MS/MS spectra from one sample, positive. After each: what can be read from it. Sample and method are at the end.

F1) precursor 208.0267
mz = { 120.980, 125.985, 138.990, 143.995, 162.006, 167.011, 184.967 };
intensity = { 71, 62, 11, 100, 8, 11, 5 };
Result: Reads as calcium adduct ion (CaC8H10NO3+). Estimated probability 0.80. tR 0.1 min.

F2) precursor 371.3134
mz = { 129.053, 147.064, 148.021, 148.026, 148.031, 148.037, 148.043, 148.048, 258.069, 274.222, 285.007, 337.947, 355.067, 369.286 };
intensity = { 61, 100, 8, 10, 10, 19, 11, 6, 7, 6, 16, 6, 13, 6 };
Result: [M+H]+ of C22H42O4, probably Di(2-ethylhexyl) adipate, CCCCC(CC)COC(=O)CCCCC(=O)OCC(CC)CCCC. Likely class: Fatty Acyls. Estimated probability 0.82. tR 0.2 min.
Fragment ions: 147.064 C6H11O4+ | 129.053 C6H9O3+
Structure candidates for C22H42O4 [M+H]+, most likely first: Di(2-ethylhexyl) adipate, CCCCC(CC)COC(=O)CCCCC(=O)OCC(CC)CCCC 82% | not listed 18%

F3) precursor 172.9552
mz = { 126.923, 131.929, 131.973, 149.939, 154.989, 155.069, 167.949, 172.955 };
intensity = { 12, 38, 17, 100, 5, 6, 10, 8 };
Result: Likely inorganic or metal-containing ion. Estimated probability 0.80. tR 0.2 min.

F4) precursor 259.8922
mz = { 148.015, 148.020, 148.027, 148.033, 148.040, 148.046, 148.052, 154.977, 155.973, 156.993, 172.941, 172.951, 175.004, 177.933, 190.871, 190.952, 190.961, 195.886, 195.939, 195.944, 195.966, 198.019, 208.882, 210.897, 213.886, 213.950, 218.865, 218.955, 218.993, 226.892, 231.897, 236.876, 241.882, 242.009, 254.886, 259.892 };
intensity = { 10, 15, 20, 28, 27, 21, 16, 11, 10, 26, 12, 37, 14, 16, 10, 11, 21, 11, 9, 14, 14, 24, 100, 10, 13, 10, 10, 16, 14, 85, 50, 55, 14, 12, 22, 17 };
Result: Likely inorganic or metal-containing ion. Estimated probability 0.80. tR 0.4 min.

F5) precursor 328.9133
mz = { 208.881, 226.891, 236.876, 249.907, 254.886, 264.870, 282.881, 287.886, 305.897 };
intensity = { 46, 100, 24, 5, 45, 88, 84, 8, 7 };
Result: Likely inorganic or metal-containing ion. Estimated probability 0.80. tR 0.4 min.

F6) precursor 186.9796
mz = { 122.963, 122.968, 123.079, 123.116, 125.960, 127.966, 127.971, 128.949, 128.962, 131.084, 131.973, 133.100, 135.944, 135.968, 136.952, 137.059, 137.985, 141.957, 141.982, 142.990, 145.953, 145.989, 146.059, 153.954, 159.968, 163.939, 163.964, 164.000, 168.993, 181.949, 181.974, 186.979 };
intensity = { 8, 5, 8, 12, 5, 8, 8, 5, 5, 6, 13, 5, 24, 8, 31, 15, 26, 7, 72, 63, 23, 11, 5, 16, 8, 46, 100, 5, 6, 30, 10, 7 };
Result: Likely inorganic or metal-containing ion. Estimated probability 0.80. tR 0.4 min.

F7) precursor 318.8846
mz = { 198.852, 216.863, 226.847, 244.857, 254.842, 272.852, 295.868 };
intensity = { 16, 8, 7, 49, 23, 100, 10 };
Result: Likely inorganic or metal-containing ion. Estimated probability 0.80. tR 0.4 min.

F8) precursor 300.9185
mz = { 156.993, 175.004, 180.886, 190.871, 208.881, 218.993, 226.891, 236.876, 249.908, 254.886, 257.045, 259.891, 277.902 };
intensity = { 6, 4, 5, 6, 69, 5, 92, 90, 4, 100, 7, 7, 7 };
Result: Likely inorganic or metal-containing ion. Estimated probability 0.80. tR 0.4 min.

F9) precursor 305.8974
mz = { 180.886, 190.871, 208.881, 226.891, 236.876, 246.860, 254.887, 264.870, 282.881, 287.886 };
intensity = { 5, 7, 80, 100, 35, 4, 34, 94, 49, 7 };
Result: Likely inorganic or metal-containing ion. Estimated probability 0.80. tR 0.4 min.

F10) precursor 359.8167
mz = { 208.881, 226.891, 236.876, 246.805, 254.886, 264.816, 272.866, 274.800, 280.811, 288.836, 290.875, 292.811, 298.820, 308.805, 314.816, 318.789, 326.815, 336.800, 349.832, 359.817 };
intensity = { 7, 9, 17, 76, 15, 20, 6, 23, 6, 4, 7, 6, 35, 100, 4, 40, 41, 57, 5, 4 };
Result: Likely inorganic or metal-containing ion. Estimated probability 0.80. tR 0.5 min.

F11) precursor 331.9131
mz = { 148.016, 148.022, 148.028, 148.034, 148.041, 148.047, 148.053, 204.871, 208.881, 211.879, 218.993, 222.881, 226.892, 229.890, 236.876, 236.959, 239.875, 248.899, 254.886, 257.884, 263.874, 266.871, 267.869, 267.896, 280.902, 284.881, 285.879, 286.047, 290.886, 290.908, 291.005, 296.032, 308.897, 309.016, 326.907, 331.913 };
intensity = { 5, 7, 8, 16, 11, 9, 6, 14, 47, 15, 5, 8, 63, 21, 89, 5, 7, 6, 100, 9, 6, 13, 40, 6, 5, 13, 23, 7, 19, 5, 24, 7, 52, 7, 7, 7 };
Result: Likely inorganic or metal-containing ion. Estimated probability 0.80. tR 0.5 min.

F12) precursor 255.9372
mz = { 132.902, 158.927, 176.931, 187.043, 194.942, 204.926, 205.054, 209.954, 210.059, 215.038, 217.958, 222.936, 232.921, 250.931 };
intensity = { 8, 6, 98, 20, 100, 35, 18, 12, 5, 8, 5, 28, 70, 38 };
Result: Likely inorganic or metal-containing ion. Estimated probability 0.80. tR 0.5 min.

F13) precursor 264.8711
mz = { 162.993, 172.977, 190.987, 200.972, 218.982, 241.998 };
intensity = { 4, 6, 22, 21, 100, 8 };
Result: Likely inorganic or metal-containing ion. Estimated probability 0.80. tR 0.5 min.

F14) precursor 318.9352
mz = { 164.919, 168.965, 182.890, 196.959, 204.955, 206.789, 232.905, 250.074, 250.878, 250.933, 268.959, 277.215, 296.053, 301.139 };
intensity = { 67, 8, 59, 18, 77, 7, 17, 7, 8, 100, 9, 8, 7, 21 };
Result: Likely inorganic or metal-containing ion. Estimated probability 0.80. tR 0.6 min.

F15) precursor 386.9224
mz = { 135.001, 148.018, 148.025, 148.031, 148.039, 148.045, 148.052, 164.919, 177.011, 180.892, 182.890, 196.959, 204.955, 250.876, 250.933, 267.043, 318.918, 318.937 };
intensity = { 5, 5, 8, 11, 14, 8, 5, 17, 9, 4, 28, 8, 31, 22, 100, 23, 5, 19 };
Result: Likely inorganic or metal-containing ion. Estimated probability 0.80. tR 0.6 min.

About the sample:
Listed for the study as a whole: Synechococcus, environmental samples
Acquired on: Orbitrap Fusion
Preparation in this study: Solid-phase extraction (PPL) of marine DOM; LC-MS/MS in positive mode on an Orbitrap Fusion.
Method: positive mode MS2, Orbitrap Fusion
Material: algal extract diluted in marine DOM
Dataset: DOM Interlab-LCMS 2021 - lab20
